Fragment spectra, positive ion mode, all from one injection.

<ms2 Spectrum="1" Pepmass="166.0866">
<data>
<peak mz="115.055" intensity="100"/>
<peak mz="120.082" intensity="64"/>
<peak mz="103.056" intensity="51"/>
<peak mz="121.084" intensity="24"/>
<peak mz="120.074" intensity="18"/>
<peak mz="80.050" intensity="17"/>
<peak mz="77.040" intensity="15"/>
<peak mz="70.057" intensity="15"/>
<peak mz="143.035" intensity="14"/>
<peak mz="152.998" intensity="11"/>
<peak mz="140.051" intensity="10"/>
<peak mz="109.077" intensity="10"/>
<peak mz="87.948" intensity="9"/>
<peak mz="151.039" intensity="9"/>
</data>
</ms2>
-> Losses from the precursor: CH2O2 to 120.082. Assigned ions: 120.082 C8H10N+, 80.050 C5H6N+, 77.040 C6H5+. Ion formula C9H12NO2+; adduct and structure open. Observed at 2.0 min. CE 15.

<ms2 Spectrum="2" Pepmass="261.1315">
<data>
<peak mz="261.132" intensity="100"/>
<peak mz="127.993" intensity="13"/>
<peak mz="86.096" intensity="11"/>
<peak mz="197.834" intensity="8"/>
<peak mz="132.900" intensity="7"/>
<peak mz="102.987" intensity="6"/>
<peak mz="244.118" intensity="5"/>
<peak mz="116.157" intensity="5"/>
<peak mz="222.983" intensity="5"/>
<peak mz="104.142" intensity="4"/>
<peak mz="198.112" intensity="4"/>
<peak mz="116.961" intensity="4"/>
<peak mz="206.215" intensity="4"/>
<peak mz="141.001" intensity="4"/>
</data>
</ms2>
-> No confident formula. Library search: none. Observed at 2.0 min. CE 15.

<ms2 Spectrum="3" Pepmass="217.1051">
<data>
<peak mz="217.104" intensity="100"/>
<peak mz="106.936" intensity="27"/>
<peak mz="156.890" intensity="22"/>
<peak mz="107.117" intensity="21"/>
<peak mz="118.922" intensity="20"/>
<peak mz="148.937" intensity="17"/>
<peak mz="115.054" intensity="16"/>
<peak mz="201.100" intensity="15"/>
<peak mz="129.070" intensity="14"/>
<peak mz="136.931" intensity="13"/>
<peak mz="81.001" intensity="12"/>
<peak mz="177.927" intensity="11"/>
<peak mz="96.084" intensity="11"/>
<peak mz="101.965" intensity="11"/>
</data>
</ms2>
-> No confident formula. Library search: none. Observed at 2.0 min. CE 15.

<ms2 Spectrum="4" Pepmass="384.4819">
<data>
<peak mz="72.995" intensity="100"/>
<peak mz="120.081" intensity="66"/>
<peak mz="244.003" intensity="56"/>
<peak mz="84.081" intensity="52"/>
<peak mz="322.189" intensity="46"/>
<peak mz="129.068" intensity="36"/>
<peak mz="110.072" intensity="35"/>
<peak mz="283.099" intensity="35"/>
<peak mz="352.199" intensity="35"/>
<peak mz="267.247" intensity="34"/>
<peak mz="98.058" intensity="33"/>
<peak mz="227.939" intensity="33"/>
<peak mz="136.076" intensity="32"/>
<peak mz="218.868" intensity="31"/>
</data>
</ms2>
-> No confident formula. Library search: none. The spectrum may be mixed. Observed at 2.0 min. CE 15.

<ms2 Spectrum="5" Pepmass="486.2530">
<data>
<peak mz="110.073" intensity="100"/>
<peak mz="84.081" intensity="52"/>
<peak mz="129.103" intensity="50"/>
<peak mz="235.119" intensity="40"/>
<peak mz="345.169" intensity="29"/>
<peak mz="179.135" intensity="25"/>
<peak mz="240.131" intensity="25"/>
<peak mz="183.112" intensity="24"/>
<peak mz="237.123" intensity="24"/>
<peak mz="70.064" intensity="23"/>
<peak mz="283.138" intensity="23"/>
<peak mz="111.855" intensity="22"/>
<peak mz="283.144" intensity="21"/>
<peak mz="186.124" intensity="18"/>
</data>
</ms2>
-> Tentative composition C21H36N5O8+. This spectrum alone may not be enough to confirm it. (p = 0.65) The spectrum may be mixed. Observed at 2.0 min. CE 15.

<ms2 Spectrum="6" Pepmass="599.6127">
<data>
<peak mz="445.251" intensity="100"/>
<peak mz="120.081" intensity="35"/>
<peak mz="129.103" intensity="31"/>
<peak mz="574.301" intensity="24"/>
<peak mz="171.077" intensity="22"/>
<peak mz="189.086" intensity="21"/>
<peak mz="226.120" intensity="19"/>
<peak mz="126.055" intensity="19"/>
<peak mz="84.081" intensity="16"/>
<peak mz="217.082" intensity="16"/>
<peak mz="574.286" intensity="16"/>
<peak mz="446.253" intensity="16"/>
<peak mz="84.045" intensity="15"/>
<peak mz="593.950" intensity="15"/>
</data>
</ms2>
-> No confident formula. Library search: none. The spectrum may be mixed. Observed at 2.1 min. CE 15.

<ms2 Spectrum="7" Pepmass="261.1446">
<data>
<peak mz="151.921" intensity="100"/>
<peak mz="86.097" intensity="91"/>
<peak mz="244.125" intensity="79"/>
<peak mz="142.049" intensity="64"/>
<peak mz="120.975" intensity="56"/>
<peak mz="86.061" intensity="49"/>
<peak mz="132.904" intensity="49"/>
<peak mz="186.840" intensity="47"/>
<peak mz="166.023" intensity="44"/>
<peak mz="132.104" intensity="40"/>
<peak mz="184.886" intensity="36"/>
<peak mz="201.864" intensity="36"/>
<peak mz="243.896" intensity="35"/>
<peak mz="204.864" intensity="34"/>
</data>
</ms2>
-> Losses from the precursor: C5H7NO3 to 132.104. No confident formula. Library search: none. Observed at 2.2 min. CE 15.

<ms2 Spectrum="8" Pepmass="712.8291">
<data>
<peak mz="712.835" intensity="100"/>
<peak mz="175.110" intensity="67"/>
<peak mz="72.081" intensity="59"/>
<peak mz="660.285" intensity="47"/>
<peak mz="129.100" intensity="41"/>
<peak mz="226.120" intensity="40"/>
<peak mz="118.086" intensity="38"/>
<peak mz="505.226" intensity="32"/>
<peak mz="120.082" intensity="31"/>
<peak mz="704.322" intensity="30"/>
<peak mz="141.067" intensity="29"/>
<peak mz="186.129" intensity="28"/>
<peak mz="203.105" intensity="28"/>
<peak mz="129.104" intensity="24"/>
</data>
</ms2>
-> No confident formula. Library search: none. Observed at 2.3 min. CE 15.

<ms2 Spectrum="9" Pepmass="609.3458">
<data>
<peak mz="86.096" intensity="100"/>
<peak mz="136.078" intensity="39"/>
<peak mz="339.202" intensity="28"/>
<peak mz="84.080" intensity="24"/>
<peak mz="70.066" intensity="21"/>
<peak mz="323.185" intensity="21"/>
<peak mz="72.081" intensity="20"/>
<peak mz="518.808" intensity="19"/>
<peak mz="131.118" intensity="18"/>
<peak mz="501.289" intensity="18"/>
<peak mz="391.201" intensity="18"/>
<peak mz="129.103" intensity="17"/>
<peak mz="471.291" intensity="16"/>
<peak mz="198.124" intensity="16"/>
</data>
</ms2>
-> No confident formula. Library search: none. The spectrum may be mixed. Observed at 2.3 min. CE 15.

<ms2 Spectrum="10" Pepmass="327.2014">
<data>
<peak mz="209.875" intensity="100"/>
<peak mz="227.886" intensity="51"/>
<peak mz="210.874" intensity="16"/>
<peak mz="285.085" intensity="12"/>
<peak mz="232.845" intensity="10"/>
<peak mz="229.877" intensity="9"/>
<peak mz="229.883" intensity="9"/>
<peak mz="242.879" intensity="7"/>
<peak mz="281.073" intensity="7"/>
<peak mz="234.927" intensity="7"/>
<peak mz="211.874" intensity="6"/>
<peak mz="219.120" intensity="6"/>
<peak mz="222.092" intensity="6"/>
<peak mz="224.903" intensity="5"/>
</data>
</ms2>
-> Tentative composition C14H31O8+. A better scan would help confirm this. Some main peaks are unassigned, so the spectrum may be mixed. Observed at 2.3 min. CE 15.

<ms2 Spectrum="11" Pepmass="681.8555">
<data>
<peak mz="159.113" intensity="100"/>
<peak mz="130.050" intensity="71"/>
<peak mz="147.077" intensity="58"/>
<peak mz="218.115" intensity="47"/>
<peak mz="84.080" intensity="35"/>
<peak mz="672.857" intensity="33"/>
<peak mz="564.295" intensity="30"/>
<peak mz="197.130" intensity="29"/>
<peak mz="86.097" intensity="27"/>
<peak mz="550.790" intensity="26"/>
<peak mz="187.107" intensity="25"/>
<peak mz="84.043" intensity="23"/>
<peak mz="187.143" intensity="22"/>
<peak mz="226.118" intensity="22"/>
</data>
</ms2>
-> No confident formula. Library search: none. The spectrum may be mixed. Observed at 2.3 min. CE 15.

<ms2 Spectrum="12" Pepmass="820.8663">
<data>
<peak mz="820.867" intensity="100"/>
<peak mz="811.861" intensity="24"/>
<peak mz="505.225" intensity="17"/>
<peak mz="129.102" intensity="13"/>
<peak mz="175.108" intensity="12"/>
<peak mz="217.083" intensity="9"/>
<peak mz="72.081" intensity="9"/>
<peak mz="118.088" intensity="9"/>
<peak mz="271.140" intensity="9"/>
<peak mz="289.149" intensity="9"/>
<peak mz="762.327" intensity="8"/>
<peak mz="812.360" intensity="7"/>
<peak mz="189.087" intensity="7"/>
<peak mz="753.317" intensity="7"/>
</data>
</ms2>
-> No confident formula. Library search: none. Observed at 2.3 min. CE 15.

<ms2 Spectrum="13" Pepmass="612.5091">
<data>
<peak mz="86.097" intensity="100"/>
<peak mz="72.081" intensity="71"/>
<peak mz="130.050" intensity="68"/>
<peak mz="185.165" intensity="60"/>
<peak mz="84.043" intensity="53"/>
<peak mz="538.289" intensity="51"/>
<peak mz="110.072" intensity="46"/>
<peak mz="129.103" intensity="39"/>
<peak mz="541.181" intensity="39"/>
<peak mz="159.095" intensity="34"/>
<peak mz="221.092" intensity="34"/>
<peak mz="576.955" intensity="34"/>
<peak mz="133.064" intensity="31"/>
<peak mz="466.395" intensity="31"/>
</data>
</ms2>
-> No confident formula. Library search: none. The spectrum may be mixed. Observed at 2.3 min. CE 15.

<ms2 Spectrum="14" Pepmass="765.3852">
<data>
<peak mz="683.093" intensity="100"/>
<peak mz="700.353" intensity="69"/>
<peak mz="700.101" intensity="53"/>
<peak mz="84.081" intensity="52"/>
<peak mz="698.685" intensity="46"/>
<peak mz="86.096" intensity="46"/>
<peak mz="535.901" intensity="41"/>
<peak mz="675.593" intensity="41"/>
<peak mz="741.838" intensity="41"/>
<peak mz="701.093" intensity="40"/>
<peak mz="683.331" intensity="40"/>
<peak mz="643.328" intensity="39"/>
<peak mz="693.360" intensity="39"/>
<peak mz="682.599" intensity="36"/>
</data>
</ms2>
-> No confident formula. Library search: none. The spectrum may be mixed. Observed at 2.4 min. CE 15.

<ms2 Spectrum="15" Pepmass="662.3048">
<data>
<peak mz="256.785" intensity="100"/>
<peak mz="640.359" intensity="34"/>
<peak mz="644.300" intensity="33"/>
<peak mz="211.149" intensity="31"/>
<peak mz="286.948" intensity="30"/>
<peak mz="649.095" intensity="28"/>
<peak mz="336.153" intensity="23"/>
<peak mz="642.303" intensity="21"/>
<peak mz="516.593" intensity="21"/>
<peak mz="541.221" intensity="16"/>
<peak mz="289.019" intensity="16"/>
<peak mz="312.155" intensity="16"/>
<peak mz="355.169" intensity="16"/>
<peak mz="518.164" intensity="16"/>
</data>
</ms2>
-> Losses from the precursor: H2O to 644.300. No confident formula. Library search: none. The spectrum may be mixed. Observed at 2.4 min. CE 15.

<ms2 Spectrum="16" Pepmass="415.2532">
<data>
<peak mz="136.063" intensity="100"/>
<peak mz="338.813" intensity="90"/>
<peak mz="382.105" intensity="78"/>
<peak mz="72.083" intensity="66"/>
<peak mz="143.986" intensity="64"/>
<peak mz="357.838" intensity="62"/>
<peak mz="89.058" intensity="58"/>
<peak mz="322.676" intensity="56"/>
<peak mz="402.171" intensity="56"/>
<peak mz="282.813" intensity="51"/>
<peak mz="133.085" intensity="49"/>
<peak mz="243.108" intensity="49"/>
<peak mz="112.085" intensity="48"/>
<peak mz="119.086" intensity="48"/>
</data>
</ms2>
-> Tentative composition C18H39O10+. Some main peaks are unassigned, so the spectrum may be mixed. Observed at 2.5 min. CE 15.

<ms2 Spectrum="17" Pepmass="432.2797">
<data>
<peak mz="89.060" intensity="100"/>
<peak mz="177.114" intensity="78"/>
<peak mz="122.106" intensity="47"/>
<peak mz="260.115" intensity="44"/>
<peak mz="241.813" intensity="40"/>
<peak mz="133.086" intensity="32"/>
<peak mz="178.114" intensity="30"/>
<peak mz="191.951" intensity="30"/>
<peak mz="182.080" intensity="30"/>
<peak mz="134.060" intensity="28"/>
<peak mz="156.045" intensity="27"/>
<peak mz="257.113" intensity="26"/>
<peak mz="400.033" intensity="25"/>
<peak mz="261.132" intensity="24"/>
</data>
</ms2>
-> Ion formula C18H42NO10+; adduct and structure open. This ion alone may not settle the call. Some main peaks are unassigned, so the spectrum may be mixed. Observed at 2.5 min. CE 15.

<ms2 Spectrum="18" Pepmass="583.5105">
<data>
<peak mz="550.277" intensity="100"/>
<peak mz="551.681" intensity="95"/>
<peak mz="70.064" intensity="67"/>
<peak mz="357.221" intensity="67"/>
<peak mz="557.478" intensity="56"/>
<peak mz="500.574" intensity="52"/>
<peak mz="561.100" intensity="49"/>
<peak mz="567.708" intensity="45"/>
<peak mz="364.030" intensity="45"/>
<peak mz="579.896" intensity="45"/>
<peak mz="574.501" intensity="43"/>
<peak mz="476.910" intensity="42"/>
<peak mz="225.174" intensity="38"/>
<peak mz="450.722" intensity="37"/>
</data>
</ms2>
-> No confident formula. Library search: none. The spectrum may be mixed. Observed at 2.5 min. CE 15.

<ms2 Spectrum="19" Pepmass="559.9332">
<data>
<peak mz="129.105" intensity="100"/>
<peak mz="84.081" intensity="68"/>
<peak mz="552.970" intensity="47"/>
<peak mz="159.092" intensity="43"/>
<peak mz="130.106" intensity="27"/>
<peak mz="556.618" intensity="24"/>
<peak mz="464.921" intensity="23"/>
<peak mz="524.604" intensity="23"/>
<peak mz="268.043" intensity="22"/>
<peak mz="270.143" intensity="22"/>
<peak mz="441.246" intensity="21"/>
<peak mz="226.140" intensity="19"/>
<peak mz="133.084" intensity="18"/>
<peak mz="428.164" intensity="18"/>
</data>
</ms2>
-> No confident formula. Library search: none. The spectrum may be mixed. Observed at 2.6 min. CE 15.

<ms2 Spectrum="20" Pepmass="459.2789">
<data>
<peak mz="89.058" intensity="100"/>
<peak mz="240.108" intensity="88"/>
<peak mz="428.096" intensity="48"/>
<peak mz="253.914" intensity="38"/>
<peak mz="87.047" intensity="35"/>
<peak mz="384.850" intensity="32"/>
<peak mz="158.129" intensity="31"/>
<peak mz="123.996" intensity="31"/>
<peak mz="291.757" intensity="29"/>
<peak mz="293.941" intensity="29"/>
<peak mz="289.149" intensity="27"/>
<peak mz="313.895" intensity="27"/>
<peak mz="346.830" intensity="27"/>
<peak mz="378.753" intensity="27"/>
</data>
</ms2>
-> Tentative composition C20H43O11+. This ion alone may not settle the call. Some main peaks are unassigned, so the spectrum may be mixed. Observed at 2.6 min. CE 15.

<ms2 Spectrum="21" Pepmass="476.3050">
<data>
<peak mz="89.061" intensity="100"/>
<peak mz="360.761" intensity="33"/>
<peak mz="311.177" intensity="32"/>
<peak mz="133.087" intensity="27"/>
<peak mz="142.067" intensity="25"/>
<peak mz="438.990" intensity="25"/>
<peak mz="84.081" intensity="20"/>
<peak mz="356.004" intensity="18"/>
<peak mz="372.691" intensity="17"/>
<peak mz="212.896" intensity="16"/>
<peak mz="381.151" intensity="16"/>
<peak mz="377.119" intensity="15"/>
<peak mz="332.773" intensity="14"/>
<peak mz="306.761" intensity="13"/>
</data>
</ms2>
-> Tentative composition C20H46NO11+. Some main peaks are unassigned, so the spectrum may be mixed. Observed at 2.6 min. CE 15.

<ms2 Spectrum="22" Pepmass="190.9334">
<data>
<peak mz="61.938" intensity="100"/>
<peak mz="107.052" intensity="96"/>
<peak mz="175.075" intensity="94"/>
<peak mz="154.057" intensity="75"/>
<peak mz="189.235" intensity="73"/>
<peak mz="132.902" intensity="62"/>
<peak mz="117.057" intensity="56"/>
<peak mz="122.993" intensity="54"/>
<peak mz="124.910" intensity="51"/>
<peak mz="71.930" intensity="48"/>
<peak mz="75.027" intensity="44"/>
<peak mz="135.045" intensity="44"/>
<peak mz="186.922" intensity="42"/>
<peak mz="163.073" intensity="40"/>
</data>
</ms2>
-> Reads as inorganic or metal-containing ion. A better scan would help confirm this. (p = 0.78). Observed at 2.9 min. CE 15.

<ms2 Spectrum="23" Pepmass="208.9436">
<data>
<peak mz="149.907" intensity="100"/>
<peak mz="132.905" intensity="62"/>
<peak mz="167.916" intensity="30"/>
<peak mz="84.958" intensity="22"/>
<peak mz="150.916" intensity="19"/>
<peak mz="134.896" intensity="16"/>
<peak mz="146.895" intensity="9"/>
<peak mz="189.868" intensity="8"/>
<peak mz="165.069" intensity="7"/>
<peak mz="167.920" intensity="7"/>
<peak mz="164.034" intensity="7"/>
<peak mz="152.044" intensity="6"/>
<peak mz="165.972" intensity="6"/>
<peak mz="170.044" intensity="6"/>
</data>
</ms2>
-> Reads as inorganic or metal-containing ion. (p = 0.80). Observed at 2.9 min. CE 15.

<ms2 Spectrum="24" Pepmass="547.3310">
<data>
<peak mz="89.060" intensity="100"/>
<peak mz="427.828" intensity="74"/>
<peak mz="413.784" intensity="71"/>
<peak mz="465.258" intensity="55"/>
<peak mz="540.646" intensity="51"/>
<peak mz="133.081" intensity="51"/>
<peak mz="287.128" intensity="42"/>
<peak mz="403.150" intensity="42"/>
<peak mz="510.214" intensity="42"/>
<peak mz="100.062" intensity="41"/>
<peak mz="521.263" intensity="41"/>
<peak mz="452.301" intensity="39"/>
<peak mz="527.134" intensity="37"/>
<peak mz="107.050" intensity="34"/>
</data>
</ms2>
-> [M+H]+ of C24H50O13, probably dodecaethylene glycol, OCCOCCOCCOCCOCCOCCOCCOCCOCCOCCOCCOCCO. Some main peaks are unassigned, so the spectrum may be mixed. Observed at 3.0 min. CE 15.

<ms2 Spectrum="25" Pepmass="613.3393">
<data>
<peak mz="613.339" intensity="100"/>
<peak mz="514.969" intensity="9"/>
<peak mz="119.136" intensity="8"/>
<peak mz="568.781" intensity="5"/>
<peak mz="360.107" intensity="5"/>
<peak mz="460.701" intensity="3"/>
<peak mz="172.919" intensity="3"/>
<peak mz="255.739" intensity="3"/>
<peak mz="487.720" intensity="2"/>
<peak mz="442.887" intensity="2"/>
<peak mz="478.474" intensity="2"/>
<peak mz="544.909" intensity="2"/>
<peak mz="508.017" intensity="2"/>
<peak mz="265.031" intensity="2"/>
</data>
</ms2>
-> Tentative composition C26H54NaO14+. This ion alone may not settle the call. Observed at 3.2 min. CE 15.

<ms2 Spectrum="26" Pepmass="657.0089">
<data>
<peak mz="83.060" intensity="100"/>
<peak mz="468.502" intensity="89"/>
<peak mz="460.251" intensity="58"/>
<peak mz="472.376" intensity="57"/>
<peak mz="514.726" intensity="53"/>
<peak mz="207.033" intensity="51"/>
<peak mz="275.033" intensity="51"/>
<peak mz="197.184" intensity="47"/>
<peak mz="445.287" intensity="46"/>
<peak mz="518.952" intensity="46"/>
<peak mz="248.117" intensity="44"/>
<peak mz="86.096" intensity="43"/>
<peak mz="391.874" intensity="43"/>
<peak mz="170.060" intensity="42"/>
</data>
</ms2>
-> No confident formula. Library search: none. The spectrum may be mixed. Observed at 3.2 min. CE 15.

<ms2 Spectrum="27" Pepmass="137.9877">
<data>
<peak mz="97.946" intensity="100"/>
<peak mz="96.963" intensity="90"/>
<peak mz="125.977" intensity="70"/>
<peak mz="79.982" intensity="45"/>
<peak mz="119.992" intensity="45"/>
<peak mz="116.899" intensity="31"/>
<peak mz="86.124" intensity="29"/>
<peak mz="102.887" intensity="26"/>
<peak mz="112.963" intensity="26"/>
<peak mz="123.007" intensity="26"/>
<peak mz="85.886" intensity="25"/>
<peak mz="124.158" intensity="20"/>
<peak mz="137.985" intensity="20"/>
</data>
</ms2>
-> Reads as inorganic or metal-containing ion. A better scan would help confirm this. (p = 0.78). Observed at 3.3 min. CE 15.

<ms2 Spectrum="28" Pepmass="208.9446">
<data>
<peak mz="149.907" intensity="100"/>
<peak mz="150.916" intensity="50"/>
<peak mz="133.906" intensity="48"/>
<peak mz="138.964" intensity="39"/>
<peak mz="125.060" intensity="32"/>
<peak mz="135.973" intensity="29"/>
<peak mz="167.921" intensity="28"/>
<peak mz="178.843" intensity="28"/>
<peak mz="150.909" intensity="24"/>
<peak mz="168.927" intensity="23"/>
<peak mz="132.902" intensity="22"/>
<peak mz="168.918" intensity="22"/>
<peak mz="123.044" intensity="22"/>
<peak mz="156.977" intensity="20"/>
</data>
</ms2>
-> Reads as inorganic or metal-containing ion. A better scan would help confirm this. (p = 0.78). Observed at 3.4 min. CE 15.

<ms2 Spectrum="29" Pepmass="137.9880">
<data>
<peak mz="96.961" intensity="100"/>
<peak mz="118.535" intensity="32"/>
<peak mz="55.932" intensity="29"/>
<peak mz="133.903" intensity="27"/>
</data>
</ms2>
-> Reads as inorganic or metal-containing ion. A better scan would help confirm this. (p = 0.78). Observed at 3.4 min. CE 15.

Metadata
Acquired on: Waters SYNAPT G2-S
